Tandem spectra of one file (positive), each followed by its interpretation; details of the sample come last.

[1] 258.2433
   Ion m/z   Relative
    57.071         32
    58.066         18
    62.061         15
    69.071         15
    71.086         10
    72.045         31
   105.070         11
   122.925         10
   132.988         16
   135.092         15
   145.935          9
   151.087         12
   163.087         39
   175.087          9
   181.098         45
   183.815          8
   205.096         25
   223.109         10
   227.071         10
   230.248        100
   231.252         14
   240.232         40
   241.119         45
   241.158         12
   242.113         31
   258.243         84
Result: The ion is C15H32NO2+. RT = 1376 s

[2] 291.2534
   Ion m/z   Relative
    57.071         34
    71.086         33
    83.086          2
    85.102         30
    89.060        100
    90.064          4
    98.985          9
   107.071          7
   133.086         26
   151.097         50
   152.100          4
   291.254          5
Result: Tentatively 2-[2-(2-decoxyethoxy)ethoxy]ethanol, CCCCCCCCCCOCCOCCOCCO or a related isomer (C16H34O4, [M+H]+). RT = 1376 s.
Fragment ions: 291.254 = C16H35O4+ (precursor); 151.097 = C6H15O4+; 107.071 = C4H11O3+; 85.102 = C6H13+; 71.086 = C5H11+; 57.071 = C4H9+
Candidates for C16H34O4 [M+H]+, with the chance of each: 2-[2-(2-decoxyethoxy)ethoxy]ethanol, CCCCCCCCCCOCCOCCOCCO 0.53; 2-[2-(2-decan-2-yloxyethoxy)ethoxy]ethanol, CCCCCCCCC(C)OCCOCCOCCO 0.04; other 0.43

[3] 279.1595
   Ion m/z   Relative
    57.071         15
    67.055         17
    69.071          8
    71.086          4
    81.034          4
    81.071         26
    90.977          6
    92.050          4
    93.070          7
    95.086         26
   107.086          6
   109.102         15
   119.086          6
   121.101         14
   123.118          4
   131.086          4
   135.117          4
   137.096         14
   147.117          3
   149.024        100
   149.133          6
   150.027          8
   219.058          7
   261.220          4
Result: C16H23O4+; most likely C16H22O4 as [M+H]+. No structure assigned. Class: Benzene and substituted derivatives. RT = 1377 s.
Fragment ions: 149.133 = C11H17+; 149.024 = C8H5O3+; 137.096 = C9H13O+; 123.118 = C9H15+; 121.101 = C9H13+; 119.086 = C9H11+; 109.102 = C8H13+; 107.086 = C8H11+; 95.086 = C7H11+; 93.070 = C7H9+; 81.071 = C6H9+; 81.034 = C5H5O+; 69.071 = C5H9+; 67.055 = C5H7+; 57.071 = C4H9+
Candidates for C16H22O4 [M+H]+, with the chance of each: Dibutyl phthalate, CCCCOC(=O)c1ccccc1C(=O)OCCCC 0.30; Diisobutyl phthalate, CC(C)COC(=O)c1ccccc1C(=O)OCC(C)C 0.06; other 0.64

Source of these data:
Species: Cyrtopodium glutiniferum
MS platform: Q Exactive Plus
Preparation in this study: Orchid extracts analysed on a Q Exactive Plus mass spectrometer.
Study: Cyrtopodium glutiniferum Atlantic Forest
